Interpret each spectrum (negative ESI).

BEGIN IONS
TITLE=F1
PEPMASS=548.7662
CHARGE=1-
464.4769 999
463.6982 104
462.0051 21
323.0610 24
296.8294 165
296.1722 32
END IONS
Likely inorganic or metal-containing ion. A better scan would help confirm this. Estimated probability 0.78. It comes off at 11.2 min. Collision energy 35.

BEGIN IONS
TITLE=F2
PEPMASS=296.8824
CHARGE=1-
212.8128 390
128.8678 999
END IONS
Likely inorganic or metal-containing ion. A better scan would help confirm this. Estimated probability 0.78. It comes off at 11.2 min. Collision energy 35.

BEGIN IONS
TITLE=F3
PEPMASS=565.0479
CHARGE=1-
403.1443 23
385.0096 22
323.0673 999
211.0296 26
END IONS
Ion formula probably C15H23N2O17P2-. It comes off at 11.2 min. Collision energy 35.

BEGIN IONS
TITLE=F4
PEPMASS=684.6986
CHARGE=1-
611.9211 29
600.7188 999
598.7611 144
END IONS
Likely inorganic or metal-containing ion. Estimated probability 0.65. It comes off at 11.4 min. Collision energy 35.

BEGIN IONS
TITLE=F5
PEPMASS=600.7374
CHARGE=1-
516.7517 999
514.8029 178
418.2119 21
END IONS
Likely inorganic or metal-containing ion. Estimated probability 0.65. It comes off at 11.4 min. Collision energy 35.

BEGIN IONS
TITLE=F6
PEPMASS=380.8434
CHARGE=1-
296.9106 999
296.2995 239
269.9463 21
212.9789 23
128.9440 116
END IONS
Likely inorganic or metal-containing ion. Estimated probability 0.65. It comes off at 11.5 min. Collision energy 35.

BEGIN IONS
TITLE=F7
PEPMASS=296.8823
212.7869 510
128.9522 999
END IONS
Likely inorganic or metal-containing ion. Estimated probability 0.80. It comes off at 11.6 min. Collision energy 35.

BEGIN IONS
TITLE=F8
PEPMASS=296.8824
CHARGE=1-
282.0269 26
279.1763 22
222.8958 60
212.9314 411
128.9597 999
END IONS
Likely inorganic or metal-containing ion. Estimated probability 0.65. It comes off at 11.6 min. Collision energy 35.

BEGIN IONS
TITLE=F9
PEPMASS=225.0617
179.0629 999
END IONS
The ion is C7H13O8-. A better scan would help confirm this. Much of the strong signal is not assigned to this ion. It comes off at 11.7 min. Collision energy 35.

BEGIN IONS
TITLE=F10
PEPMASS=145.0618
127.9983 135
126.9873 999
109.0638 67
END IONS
Ion formula probably C5H9N2O3-. Much of the strong signal is not assigned to this ion. It comes off at 11.8 min. Collision energy 35.

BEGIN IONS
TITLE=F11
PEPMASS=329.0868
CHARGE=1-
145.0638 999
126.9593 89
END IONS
Formula candidates: C8H18N4O8P- (score 0.52, explains 77%). It comes off at 11.8 min. Collision energy 35.

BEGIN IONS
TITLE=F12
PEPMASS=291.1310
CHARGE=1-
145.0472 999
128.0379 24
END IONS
Ion formula probably C10H19N4O6-. A better scan would help confirm this. It comes off at 11.8 min. Collision energy 35.

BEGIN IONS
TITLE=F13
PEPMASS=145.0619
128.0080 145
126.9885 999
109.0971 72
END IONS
Ion formula probably C5H9N2O3-. Much of the strong signal is not assigned to this ion. It comes off at 11.8 min. Collision energy 35.

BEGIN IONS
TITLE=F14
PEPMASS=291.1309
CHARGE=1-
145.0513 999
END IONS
Ion formula probably C10H19N4O6-. A better scan would help confirm this. Estimated probability 0.69. It comes off at 11.9 min. Collision energy 35.

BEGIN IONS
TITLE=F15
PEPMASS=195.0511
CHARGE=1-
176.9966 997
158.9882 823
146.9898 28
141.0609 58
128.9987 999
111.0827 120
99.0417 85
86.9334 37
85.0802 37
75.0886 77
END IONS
The ion is C6H11O7-. A better scan would help confirm this. Much of the strong signal is not assigned to this ion. The spectrum may be mixed. It comes off at 12.1 min. Collision energy 35.

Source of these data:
Listed for the study as a whole: Petroselinum crispum, blank sample
MS platform: LTQ-FT (Thermo Fisher Scientific)
Sample: tissue: shoot; treatment: greenhouse grown, 34S labeled; organism: Petroselinum crispum; cultivar: Paramount
Dataset: LC-MS analysis of parsley
Accession: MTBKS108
